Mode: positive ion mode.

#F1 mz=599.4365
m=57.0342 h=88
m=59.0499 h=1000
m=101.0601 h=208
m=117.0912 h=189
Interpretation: Tentatively CC(O)COC(C)COC(C)COC(C)COC(C)COCC(C)OCC(C)OCC(C)OCC(C)OCC(C)O or a related isomer (C30H62O11, [M+H]+). Confidence 0.52. Eluted at 11.2 min.
Peak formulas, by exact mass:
- 57.0342 C3H5O+
- 59.0499 C3H7O+
- 101.0601 C5H9O2+
- 117.0912 C6H13O2+
Possible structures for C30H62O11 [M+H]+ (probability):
- PPG (10), CC(O)COC(C)COC(C)COC(C)COC(C)COC(C)COC(C)COC(C)COC(C)COC(C)CO: 30%
- CC(O)COC(C)COC(C)COC(C)COC(C)COCC(C)OCC(C)OCC(C)OCC(C)OCC(C)O: 13%
- other: 57%

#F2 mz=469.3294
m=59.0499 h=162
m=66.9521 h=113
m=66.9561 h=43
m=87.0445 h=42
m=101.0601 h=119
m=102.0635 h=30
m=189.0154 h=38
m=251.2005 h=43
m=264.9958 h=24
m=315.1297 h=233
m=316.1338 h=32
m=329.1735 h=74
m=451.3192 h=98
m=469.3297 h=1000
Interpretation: Mass differences fit H2O to 451.3192. Low-mass fragments fit 101.0601 C5H9O2+, 87.0445 C4H7O2+, 59.0499 C3H7O+. Formula: undetermined. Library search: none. Eluted at 11.2 min.

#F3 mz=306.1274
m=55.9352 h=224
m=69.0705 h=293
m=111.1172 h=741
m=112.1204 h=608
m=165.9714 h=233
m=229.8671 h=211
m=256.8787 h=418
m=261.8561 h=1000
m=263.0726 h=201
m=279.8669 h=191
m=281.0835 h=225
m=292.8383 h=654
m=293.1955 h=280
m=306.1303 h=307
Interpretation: Low-mass fragments fit 111.1172 C8H15+, 69.0705 C5H9+. Formula: undetermined. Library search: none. Eluted at 11.2 min.

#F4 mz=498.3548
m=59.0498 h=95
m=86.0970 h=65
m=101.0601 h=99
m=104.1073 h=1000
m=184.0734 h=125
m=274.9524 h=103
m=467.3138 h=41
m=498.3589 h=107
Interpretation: C24H53NO7P+; most likely C24H52NO7P as [M+H]+. No structure assigned. Class: Glycerophospholipids. This scan alone may not settle the call. Confidence 0.87. Eluted at 11.2 min.
Peak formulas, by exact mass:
- 59.0498 C3H7O+
- 86.0970 C5H12N+
- 101.0601 C5H9O2+
- 104.1073 C5H14NO+
- 184.0734 C5H15NO4P+
- 467.3138 C23H48O7P+ loss of CH5N
- 498.3589 C24H53NO7P+ (precursor)
Possible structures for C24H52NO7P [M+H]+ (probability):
- 1-O-(1-hydroxyhexadecyl)-glycero-3-phosphocholine, CCCCCCCCCCCCCCCC(O)OCC(O)COP(=O)([O-])OCC[N+](C)(C)C: 24%
- CCCCCCCCCCCCCCC(O)COCC(O)COP(=O)([O-])OCC[N+](C)(C)C (in silico): 3%
- other: 73%

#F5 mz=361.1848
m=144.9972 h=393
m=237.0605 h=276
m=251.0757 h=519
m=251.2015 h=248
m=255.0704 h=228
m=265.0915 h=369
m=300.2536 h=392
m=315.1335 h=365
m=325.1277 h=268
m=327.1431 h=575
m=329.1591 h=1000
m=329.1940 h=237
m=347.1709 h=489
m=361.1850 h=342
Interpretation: Mass differences fit CH4O to 329.1591. Formula: undetermined. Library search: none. Eluted at 11.3 min.

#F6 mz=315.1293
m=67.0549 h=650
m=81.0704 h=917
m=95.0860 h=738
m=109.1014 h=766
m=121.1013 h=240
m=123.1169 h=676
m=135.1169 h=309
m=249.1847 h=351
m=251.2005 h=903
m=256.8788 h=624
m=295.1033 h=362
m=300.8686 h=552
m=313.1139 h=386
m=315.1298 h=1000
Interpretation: Low-mass fragments fit 109.1014 C8H13+, 95.0860 C7H11+, 81.0704 C6H9+, 67.0549 C5H7+. Formula: undetermined. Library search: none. Eluted at 11.3 min.

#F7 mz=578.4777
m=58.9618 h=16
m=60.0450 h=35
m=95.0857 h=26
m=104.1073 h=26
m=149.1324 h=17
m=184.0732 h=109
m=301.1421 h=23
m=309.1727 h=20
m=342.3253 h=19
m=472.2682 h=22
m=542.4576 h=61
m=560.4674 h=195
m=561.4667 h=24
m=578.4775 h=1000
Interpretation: Mass differences fit H2O to 560.4674, 2 H2O to 542.4576. Low-mass fragments fit 149.1324 C11H17+, 104.1073 C5H14NO+, 95.0857 C7H11+, 60.0450 C2H6NO+. Formula: undetermined. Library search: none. Eluted at 11.3 min.

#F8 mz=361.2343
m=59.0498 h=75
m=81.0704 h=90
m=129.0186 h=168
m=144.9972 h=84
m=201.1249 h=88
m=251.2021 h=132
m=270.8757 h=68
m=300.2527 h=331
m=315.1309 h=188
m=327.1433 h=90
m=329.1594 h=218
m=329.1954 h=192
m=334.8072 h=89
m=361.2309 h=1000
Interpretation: Low-mass fragments fit 129.0186 C5H5O4+, 81.0704 C6H9+, 59.0498 C3H7O+. Formula: undetermined. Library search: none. Eluted at 11.5 min.

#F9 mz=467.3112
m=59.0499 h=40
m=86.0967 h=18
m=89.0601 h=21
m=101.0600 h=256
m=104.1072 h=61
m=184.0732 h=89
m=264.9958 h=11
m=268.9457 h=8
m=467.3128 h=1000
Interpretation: Low-mass fragments fit 104.1072 C5H14NO+, 101.0600 C5H9O2+, 89.0601 C4H9O2+, 86.0967 C5H12N+, 59.0499 C3H7O+. Formula: undetermined. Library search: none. Eluted at 11.5 min.

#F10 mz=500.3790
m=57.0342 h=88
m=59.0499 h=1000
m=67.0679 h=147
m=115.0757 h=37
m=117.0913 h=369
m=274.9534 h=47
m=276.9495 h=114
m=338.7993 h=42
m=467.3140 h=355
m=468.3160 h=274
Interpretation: [M+NH4]+ of C24H50O9; best candidate, uncertain: PPG (8), CC(O)COC(C)COC(C)COC(C)COC(C)COC(C)COC(C)COC(C)CO. Confidence 0.57. Eluted at 11.5 min.
Peak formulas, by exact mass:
- 57.0342 C3H5O+
- 59.0499 C3H7O+
- 117.0913 C6H13O2+
Possible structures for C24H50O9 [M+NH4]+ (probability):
- PPG (8), CC(O)COC(C)COC(C)COC(C)COC(C)COC(C)COC(C)COC(C)CO: 57%
- other: 43%

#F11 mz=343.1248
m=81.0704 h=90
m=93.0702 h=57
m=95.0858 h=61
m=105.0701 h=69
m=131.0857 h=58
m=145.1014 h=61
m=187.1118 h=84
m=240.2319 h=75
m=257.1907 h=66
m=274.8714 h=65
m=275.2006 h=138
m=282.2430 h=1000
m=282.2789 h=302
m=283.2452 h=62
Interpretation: Low-mass fragments fit 145.1014 C11H13+, 131.0857 C10H11+, 105.0701 C8H9+, 95.0858 C7H11+, 93.0702 C7H9+, 81.0704 C6H9+. Formula: undetermined. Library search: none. Eluted at 11.6 min.

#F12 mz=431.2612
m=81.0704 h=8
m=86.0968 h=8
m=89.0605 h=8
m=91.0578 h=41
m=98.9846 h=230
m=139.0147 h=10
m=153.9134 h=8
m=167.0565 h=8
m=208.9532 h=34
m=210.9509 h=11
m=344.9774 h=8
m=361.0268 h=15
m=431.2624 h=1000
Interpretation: Tentative composition C20H40NaO8+. This ion alone may not settle the call. Confidence 0.88. Eluted at 11.6 min.

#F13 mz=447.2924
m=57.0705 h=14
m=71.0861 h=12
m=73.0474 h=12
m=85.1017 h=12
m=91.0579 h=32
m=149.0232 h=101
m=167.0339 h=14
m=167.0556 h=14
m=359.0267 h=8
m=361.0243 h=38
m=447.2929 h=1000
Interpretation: Composition C21H44NaO8+; not identified further. This ion alone may not settle the call. Eluted at 11.6 min.

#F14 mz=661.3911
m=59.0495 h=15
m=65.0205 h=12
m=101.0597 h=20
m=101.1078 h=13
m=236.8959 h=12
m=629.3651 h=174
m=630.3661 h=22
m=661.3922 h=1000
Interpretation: Mass differences fit CH4O to 629.3651. Low-mass fragments fit 101.1078 C5H13N2+, 101.0597 C5H9O2+, 59.0495 C3H7O+. Formula: undetermined. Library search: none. Eluted at 11.6 min.

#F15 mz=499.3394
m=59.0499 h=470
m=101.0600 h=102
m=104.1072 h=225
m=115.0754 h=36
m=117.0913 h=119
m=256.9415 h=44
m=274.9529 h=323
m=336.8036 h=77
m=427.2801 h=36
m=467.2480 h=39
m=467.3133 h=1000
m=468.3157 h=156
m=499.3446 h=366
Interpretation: C29H48NaO5+; most likely C29H48O5 as [M+Na]+. No structure assigned. Confidence 0.71. Eluted at 11.7 min.
Peak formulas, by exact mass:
- 59.0499 C3H7O+
- 101.0600 C5H9O2+
- 117.0913 C6H13O2+
- 467.3133 C28H44NaO4+ loss of CH4O
- 499.3446 C29H48NaO5+ (precursor)

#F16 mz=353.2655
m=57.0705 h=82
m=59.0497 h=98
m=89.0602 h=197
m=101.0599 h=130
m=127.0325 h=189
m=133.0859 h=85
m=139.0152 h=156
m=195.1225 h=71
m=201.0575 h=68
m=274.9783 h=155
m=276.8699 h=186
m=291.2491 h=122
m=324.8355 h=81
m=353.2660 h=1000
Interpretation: Low-mass fragments fit 101.0599 C5H9O2+, 89.0602 C4H9O2+, 59.0497 C3H7O+, 57.0705 C4H9+. Formula: undetermined. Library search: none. Eluted at 11.7 min.

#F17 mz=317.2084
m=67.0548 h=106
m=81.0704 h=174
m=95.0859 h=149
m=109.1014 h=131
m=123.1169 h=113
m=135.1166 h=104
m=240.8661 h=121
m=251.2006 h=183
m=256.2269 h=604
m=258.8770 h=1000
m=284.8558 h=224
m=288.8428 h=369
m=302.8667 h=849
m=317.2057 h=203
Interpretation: Low-mass fragments fit 135.1166 C10H15+, 123.1169 C9H15+, 109.1014 C8H13+, 95.0859 C7H11+, 81.0704 C6H9+, 67.0548 C5H7+. Formula: undetermined. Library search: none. Eluted at 11.7 min.

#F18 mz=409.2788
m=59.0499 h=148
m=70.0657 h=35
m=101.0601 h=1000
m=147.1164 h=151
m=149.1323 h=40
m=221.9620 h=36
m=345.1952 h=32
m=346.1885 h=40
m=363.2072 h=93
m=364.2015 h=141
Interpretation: Tentative composition C20H41O8+. Confidence 0.51. Eluted at 11.8 min.
Peak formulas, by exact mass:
- 59.0499 C3H7O+
- 101.0601 C5H9O2+
- 147.1164 C11H15+
- 149.1323 C11H17+

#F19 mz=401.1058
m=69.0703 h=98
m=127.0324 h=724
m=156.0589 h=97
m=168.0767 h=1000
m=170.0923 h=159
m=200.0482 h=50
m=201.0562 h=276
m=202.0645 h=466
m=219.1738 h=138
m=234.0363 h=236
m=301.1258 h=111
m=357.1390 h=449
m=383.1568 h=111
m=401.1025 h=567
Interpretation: Tentative composition C14H21N6O4S2+. Confidence 0.54. Eluted at 11.8 min.
Peak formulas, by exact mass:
- 69.0703 C5H9+
- 127.0324 C5H7N2S+
- 156.0589 C6H10N3S+
- 168.0767 C7H10N3O2+
- 170.0923 C7H12N3O2+
- 202.0645 C7H12N3O2S+ loss of C7H9N3O2S
- 219.1738 C13H21N3+•
- 234.0363 C7H12N3O2S2+ loss of C7H9N3O2
- 401.1025 C14H21N6O4S2+ (precursor)
Possible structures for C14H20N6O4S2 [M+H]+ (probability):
- ovothiol A disulfide, Cn1cnc(SSc2ncn(C)c2CC(N)C(=O)O)c1CC(N)C(=O)O: 45%
- other: 55%

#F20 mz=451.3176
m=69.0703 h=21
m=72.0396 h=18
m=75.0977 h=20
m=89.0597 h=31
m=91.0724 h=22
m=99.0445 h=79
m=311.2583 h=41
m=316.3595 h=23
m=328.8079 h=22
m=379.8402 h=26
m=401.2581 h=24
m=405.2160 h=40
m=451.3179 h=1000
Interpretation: Low-mass fragments fit 99.0445 C5H7O2+, 89.0597 C4H9O2+, 69.0703 C5H9+. Formula: undetermined. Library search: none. Eluted at 11.8 min.

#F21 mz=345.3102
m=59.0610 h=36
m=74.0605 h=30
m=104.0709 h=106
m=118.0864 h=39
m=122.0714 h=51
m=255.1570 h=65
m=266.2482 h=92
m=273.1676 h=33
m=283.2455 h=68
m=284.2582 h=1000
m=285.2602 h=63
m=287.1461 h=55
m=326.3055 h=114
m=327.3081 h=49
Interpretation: Low-mass fragments fit 122.0714 C6H8N3+, 104.0709 C4H10NO2+. Tentative formulas, best first: C19H41N2O3+, score 0.23. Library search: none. Eluted at 11.8 min.

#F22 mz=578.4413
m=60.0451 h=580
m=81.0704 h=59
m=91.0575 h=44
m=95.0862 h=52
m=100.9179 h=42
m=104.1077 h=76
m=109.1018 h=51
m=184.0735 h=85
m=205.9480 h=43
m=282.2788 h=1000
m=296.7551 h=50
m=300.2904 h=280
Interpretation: Tentative formulas, best first: C34H60NO6+, score 0.90. If C34H60NO6+: fragments: 300.2904 C18H38NO2+, 282.2788 C18H36NO+, 109.1018 C8H13+, 95.0862 C7H11+, 81.0704 C6H9+. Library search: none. Eluted at 11.9 min.

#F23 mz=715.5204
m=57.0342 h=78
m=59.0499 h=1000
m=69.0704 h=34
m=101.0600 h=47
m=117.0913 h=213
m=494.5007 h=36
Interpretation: [M+H]+ of C36H74O13, probably PPG (12), CC(O)COC(C)COC(C)COC(C)COC(C)COC(C)COC(C)COC(C)COC(C)COC(C)COC(C)COC(C)CO. Class: Organooxygen compounds. Confidence 0.89. Eluted at 11.9 min.
Peak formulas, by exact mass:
- 57.0342 C3H5O+
- 59.0499 C3H7O+
- 101.0600 C5H9O2+
- 117.0913 C6H13O2+
Possible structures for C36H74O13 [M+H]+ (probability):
- PPG (12), CC(O)COC(C)COC(C)COC(C)COC(C)COC(C)COC(C)COC(C)COC(C)COC(C)COC(C)COC(C)CO: 89%
- other: 11%

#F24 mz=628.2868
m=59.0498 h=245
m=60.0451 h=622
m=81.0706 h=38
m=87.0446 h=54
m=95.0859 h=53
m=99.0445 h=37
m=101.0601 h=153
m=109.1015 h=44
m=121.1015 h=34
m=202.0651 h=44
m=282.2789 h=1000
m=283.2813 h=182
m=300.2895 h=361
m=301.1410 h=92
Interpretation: Low-mass fragments fit 101.0601 C5H9O2+, 95.0859 C7H11+, 87.0446 C4H7O2+, 60.0451 C2H6NO+, 59.0498 C3H7O+. Formula: undetermined. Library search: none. Eluted at 12.0 min.

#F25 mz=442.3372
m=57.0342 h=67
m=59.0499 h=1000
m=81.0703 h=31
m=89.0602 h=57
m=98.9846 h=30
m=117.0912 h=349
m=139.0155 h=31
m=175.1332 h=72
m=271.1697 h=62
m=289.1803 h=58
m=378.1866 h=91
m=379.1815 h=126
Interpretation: Likely PPG (7), CC(O)COC(C)COC(C)COC(C)COC(C)COC(C)COC(C)CO or a close isomer (C21H44O8, [M+NH4]+). Class: Organooxygen compounds. Confidence 0.89. Eluted at 12.0 min.
Peak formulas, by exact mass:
- 57.0342 C3H5O+
- 59.0499 C3H7O+
- 89.0602 C4H9O2+
- 117.0912 C6H13O2+
- 175.1332 C9H19O3+
Possible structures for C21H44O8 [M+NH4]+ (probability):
- PPG (7), CC(O)COC(C)COC(C)COC(C)COC(C)COC(C)COC(C)CO: 33%
- CC(O)COCC(C)OCC(C)OCC(C)OCC(C)OCC(C)OCC(C)O: 6%
- other: 61%

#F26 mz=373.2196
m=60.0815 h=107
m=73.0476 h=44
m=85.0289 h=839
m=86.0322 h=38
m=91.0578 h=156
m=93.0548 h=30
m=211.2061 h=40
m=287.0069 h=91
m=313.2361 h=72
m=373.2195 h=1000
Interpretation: Low-mass fragments fit 85.0289 C4H5O2+, 60.0815 C3H10N+. Formula: undetermined. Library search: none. Eluted at 12.0 min.

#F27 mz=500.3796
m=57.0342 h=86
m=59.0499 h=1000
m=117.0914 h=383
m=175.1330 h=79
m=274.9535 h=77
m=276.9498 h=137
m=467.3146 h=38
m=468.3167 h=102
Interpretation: [M+NH4]+ of C24H50O9; best candidate, uncertain: PPG (8), CC(O)COC(C)COC(C)COC(C)COC(C)COC(C)COC(C)COC(C)CO. This scan alone may not settle the call. Confidence 0.68. Eluted at 12.0 min.
Peak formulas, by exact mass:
- 57.0342 C3H5O+
- 59.0499 C3H7O+
- 117.0914 C6H13O2+
- 175.1330 C9H19O3+
Possible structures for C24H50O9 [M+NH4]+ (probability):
- PPG (8), CC(O)COC(C)COC(C)COC(C)COC(C)COC(C)COC(C)COC(C)CO: 68%
- CC(O)COC(C)COC(C)COC(C)COCC(C)OCC(C)OCC(C)OCC(C)O: 9%
- other: 23%

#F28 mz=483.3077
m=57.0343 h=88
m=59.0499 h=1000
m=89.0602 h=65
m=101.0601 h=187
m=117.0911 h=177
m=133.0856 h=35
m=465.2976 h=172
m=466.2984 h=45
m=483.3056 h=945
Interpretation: Mass differences fit H2O to 465.2976. Tentative formulas, best first: C23H48O8P+, score 0.61; C28H44NaO5+, score 0.13; C25H43N2O7+, score 0.09. Top candidate: [M+H]+ of C23H47O8P. If C23H48O8P+: fragment formulas: 465.2976 C23H46O7P+, 117.0911 C6H13O2+, 101.0601 C5H9O2+, 89.0602 C4H9O2+, 59.0499 C3H7O+, 57.0343 C3H5O+. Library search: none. Eluted at 12.1 min.

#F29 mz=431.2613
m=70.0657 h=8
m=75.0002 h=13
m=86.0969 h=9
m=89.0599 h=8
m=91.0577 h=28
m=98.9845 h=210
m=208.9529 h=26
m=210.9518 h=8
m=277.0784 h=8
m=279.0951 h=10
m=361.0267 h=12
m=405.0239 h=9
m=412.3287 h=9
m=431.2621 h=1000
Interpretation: Tentative composition C20H40NaO8+. This ion alone may not settle the call. Confidence 0.86. Eluted at 12.1 min.

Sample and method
Organism: Bathymodiolus azoricus
Mass spectrometer: Q Exactive
Preparation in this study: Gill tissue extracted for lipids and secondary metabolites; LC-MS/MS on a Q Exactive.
Run details: material: gill tissue
Title: Bathymodiolus comp
